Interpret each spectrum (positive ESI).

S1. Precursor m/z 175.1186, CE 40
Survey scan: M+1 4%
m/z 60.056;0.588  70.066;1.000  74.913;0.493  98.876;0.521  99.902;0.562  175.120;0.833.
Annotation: Tentatively Arginine, NC(N)=NCCCC(N)C(=O)O or a related isomer (C6H14N4O2, [M+H]+). Class: Carboxylic acids and derivatives. Elutes at 1313 s.
Structure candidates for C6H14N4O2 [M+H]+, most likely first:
Arginine, NC(N)=NCCCC(N)C(=O)O 0.44
3-amino-5-(diaminomethylideneamino)pentanoic acid, N=C(N)NCCC(N)CC(=O)O 0.04
not listed 0.52
Assigned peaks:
70.066: C4H8N+ (C2H7N3O2 lost)
175.120: C6H15N4O2+ precursor

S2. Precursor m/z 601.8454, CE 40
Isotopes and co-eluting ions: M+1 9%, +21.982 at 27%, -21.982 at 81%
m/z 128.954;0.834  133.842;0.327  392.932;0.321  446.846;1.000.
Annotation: Reads as inorganic or metal-containing ion. Elutes at 1492 s.

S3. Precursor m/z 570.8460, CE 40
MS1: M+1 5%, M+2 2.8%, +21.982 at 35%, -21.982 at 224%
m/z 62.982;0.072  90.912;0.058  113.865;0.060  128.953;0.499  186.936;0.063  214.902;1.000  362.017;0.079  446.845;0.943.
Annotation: Reads as inorganic or metal-containing ion. Elutes at 1496 s.

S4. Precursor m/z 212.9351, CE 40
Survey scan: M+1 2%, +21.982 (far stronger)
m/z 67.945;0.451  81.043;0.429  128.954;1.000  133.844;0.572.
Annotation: Reads as inorganic or metal-containing ion. Elutes at 1448 s.

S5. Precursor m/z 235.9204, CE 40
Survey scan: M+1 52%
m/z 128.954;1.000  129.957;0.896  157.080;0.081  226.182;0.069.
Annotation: Reads as inorganic or metal-containing ion. Elutes at 1483 s.

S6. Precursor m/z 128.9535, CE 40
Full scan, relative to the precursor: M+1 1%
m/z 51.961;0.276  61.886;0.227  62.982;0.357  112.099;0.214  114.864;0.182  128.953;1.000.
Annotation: Reads as inorganic or metal-containing ion. Elutes at 1402 s.

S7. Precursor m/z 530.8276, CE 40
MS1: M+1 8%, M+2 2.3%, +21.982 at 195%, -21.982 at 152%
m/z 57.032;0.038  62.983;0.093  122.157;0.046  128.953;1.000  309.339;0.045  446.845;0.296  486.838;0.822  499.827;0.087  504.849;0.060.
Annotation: Reads as inorganic or metal-containing ion. Elutes at 1487 s.

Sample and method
Acquired on: Thermo Q Exactive Orbitrap
Preparation in this study: DMEM plus 10% FBS, with or without 0.2 mM hydrogen peroxide for 30 min, frozen, extracted with methanol plus amino acid internal standards, dried, reconstituted. ZIC-pHILIC column, Q Exactive Orbitrap.
Run type: medium control
Material: DMEM with 10% fetal bovine serum
This injection: group: DON; chromatography: HILIC; SeQuant ZIC-pHILIC 5um polymer, 150x2.1mm
Study: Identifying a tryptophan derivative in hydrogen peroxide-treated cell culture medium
